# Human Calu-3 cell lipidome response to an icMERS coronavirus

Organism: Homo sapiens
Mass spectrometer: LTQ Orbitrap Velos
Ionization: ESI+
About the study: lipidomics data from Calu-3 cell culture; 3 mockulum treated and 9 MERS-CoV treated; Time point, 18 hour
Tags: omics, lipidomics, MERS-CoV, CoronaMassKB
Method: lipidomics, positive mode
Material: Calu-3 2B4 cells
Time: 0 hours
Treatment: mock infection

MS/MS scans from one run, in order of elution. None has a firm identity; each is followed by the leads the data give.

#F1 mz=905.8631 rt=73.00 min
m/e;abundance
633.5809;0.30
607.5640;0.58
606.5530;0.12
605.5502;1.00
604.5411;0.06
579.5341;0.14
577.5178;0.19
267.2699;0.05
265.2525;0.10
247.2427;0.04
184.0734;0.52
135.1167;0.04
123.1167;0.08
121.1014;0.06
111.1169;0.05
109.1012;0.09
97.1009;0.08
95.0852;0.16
Fragments with one fitting formula: 123.1167 C9H15+, 121.1014 C9H13+, 109.1012 C8H13+, 97.1009 C7H13+, 95.0852 C7H11+.

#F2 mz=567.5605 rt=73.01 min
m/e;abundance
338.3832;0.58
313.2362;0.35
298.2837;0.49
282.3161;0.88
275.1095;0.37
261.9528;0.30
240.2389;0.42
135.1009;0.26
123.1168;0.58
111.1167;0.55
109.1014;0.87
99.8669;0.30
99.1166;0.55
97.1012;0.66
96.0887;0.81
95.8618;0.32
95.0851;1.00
Best ion formula, uncertain: C39H71N2+.
Peak formulas, by exact mass: 95.0851 = C7H11+; 97.1012 = C7H13+; 99.1166 = C7H15+; 109.1014 = C8H13+; 111.1167 = C8H15+; 123.1168 = C9H15+; 282.3161 = C19H40N+

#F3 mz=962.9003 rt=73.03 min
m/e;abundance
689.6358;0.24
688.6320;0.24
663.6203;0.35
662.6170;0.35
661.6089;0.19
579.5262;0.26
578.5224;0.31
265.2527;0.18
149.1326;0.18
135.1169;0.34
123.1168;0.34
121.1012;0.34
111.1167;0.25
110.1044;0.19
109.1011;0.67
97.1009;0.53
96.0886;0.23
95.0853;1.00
Best ion formula, uncertain: C61H118NO6+.

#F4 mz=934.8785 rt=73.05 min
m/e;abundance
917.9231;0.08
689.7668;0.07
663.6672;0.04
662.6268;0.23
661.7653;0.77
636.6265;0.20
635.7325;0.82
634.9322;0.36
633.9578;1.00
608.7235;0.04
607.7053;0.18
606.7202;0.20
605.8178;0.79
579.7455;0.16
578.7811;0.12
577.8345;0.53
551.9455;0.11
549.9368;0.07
Best ion formula, uncertain: C59H116NO6+.

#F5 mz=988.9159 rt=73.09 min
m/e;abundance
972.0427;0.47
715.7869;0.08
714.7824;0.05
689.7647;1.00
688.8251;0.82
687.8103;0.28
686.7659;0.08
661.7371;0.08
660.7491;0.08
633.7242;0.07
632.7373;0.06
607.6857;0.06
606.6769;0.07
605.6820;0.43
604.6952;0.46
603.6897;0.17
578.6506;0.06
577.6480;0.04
Best ion formula, uncertain: C63H120NO6+. What was isolated is the M+2 isotope of that ion.

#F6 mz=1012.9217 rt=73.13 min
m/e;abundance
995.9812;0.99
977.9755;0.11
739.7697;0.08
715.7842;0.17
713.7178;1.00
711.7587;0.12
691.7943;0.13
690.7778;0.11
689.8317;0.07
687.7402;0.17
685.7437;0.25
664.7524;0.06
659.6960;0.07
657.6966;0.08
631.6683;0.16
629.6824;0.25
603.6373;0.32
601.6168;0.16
Best ion formula, uncertain: C65H122NO6+.

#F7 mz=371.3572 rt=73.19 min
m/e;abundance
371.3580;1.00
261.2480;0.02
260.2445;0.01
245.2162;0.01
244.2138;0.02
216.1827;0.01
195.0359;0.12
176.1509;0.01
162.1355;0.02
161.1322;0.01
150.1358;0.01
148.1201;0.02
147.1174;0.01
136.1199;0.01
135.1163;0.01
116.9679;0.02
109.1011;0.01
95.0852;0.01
Fragments with one fitting formula: 161.1322 C12H17+, 147.1174 C11H15+, 135.1163 C10H15+, 109.1011 C8H13+, 95.0852 C7H11+.

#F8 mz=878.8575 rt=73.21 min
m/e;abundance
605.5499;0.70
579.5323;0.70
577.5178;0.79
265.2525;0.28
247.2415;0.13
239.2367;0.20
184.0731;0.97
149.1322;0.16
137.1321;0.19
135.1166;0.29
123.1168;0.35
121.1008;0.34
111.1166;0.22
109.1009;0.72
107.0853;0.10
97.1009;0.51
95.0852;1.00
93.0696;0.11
Fragments with one fitting formula: 149.1322 C11H17+, 137.1321 C10H17+, 135.1166 C10H15+, 123.1168 C9H15+, 121.1008 C9H13+, 111.1166 C8H15+, 109.1009 C8H13+, 107.0853 C8H11+, 97.1009 C7H13+, 95.0852 C7H11+, 93.0696 C7H9+.

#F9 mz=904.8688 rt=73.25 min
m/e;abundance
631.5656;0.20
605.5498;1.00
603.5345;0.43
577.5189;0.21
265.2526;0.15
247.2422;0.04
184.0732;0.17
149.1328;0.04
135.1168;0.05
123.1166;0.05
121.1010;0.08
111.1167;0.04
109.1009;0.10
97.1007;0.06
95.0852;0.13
Best ion formula, uncertain: C58H114NO5+.
Peak formulas, by exact mass: 95.0852 = C7H11+; 97.1007 = C7H13+; 109.1009 = C8H13+; 121.1010 = C9H13+; 123.1166 = C9H15+; 135.1168 = C10H15+; 184.0732 = C9H12O4+•; 265.2526 = C18H33O+; 577.5189 = C37H69O4+; 605.5498 = C39H73O4+

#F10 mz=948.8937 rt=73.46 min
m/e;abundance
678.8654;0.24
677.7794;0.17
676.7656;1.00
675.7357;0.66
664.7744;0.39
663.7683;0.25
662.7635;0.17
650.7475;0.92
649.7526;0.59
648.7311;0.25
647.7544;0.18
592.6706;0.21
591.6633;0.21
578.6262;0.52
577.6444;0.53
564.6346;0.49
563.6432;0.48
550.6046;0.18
Ion formula C60H118NO6+; adduct and structure open.

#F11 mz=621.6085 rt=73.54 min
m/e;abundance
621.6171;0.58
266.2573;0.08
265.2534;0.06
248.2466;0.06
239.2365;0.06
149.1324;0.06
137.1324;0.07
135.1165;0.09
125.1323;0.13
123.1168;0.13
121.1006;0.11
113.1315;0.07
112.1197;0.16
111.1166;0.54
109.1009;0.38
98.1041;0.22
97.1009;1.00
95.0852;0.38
Fragments with one fitting formula: 149.1324 C11H17+, 137.1324 C10H17+, 135.1165 C10H15+, 125.1323 C9H17+, 123.1168 C9H15+, 121.1006 C9H13+, 111.1166 C8H15+, 109.1009 C8H13+, 97.1009 C7H13+, 95.0852 C7H11+. Tentative formulas, best first: C43H77N2+ (score 0.12, explains 66%).

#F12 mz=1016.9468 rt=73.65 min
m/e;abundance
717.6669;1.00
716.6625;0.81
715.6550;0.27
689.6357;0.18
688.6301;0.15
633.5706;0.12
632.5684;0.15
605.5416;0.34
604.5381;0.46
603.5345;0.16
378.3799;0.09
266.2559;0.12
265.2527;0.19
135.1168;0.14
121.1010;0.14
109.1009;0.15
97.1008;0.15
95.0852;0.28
Best ion formula, uncertain: C65H124NO6+. What was isolated is the M+2 isotope of that ion.

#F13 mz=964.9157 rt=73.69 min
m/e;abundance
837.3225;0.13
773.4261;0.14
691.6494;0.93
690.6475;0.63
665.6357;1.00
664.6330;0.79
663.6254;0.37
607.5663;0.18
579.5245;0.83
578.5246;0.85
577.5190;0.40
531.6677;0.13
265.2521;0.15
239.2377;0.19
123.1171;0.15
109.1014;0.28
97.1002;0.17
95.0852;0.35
Fragments with one fitting formula: 123.1171 C9H15+, 109.1014 C8H13+, 95.0852 C7H11+.

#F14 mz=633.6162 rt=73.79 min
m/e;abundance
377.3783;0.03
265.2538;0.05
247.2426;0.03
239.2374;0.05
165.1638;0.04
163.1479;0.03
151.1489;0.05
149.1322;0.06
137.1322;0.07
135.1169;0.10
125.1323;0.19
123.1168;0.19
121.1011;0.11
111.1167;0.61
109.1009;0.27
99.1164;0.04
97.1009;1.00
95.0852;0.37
Tentative formulas, best first: C42H81O3+ (score 0.81, explains 91%). Top candidate: [M+H]+ of C42H80O3. Under C42H81O3+: peaks explained: 239.2374 C16H31O+, 165.1638 C12H21+, 151.1489 C11H19+, 149.1322 C11H17+, 137.1322 C10H17+, 135.1169 C10H15+, 125.1323 C9H17+, 123.1168 C9H15+, 121.1011 C9H13+, 111.1167 C8H15+, 109.1009 C8H13+, 97.1009 C7H13+, 95.0852 C7H11+.

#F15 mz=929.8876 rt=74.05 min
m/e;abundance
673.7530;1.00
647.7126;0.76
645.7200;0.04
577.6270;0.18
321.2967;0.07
Best ion formula, uncertain: C61H117O5+. This scan alone may not settle the call.

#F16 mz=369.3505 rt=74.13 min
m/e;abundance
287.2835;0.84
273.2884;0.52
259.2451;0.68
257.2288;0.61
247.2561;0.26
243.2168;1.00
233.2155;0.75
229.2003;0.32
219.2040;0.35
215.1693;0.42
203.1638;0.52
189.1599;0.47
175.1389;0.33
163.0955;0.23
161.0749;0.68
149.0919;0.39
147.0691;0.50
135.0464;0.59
Ion formula C27H45+; adduct and structure open. This scan alone may not settle the call. Much of the strong signal is not assigned to this ion.

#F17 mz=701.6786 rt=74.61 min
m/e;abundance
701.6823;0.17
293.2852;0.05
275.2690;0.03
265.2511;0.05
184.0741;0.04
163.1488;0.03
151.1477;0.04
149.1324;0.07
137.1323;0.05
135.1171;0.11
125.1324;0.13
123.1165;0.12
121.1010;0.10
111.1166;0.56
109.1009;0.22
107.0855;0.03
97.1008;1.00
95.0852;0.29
Tentative formulas, best first: C47H89O3+ (score 0.78, explains 83%). Top candidate: [M+H]+ of C47H88O3. Under C47H89O3+: peaks explained: 265.2511 C18H33O+, 151.1477 C11H19+, 149.1324 C11H17+, 137.1323 C10H17+, 135.1171 C10H15+, 125.1324 C9H17+, 123.1165 C9H15+, 121.1010 C9H13+, 111.1166 C8H15+, 109.1009 C8H13+, 97.1008 C7H13+, 95.0852 C7H11+.

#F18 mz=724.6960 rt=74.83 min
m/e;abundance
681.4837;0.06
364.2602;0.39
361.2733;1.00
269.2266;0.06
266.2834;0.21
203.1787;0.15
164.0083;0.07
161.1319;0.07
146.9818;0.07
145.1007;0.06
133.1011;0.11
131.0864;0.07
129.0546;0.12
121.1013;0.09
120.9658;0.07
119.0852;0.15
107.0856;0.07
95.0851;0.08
Best ion formula, uncertain: C49H90NO2+. This scan alone may not settle the call.

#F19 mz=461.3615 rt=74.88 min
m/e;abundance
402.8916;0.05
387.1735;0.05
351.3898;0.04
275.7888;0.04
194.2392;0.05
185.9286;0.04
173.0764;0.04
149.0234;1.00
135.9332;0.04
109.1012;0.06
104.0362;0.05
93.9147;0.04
Best ion formula, uncertain: C29H49O4+.
Peak formulas, by exact mass: 109.1012 = C8H13+; 149.0234 = C8H5O3+
Candidates for C29H48O4 [M+H]+, with the chance of each: 1-O-decyl 2-O-undecyl benzene-1,2-dicarboxylate, CCCCCCCCCCCOC(=O)c1ccccc1C(=O)OCCCCCCCCCC: 0.13; 1-O-decyl 2-O-(9-methyldecyl) benzene-1,2-dicarboxylate, CCCCCCCCCCOC(=O)c1ccccc1C(=O)OCCCCCCCCC(C)C: 0.06; 1-O-hexadecyl 2-O-(3-methylbutyl) benzene-1,2-dicarboxylate, CCCCCCCCCCCCCCCCOC(=O)c1ccccc1C(=O)OCCC(C)C: 0.04; CCCCCCCCCCCCCCOC(=O)c1ccccc1C(=O)OC(C)CCC(C)C: 0.04; 2-O-(8-methylnonyl) 1-O-undecyl benzene-1,2-dicarboxylate, CCCCCCCCCCCOC(=O)c1ccccc1C(=O)OCCCCCCCC(C)C: 0.04; none of these: 0.69

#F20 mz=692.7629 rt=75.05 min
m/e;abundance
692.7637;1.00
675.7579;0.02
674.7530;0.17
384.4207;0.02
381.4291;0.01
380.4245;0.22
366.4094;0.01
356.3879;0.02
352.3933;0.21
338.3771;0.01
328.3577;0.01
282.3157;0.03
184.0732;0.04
Likely inorganic or metal-containing ion. This scan alone may not settle the call.

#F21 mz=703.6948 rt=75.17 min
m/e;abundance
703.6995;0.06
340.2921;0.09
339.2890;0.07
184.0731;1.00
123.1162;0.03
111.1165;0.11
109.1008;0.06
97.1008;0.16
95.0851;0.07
Fragments with one fitting formula: 111.1165 C8H15+, 109.1008 C8H13+, 97.1008 C7H13+, 95.0851 C7H11+.

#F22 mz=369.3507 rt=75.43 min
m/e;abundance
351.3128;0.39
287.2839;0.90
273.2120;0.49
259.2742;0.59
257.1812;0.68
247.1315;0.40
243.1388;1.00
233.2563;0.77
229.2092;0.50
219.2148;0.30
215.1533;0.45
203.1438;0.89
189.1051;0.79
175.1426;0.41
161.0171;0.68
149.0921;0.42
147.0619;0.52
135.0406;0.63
Ion formula C27H45+; adduct and structure open. This scan alone may not settle the call. Much of the strong signal is not assigned to this ion.

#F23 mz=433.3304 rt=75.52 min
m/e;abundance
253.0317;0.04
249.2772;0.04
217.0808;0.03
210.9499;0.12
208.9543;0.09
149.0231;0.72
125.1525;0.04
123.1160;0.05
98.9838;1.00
Best ion formula, uncertain: C27H45O4+.

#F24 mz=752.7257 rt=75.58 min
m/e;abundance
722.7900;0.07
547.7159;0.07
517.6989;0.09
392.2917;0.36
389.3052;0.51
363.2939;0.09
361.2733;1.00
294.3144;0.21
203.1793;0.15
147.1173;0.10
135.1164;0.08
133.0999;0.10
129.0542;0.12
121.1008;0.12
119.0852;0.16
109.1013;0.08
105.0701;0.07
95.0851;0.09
Best ion formula, uncertain: C51H94NO2+. This scan alone may not settle the call.

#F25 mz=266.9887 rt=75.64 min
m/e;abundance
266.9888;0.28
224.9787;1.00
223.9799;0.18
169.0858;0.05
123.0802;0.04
Likely inorganic or metal-containing ion.
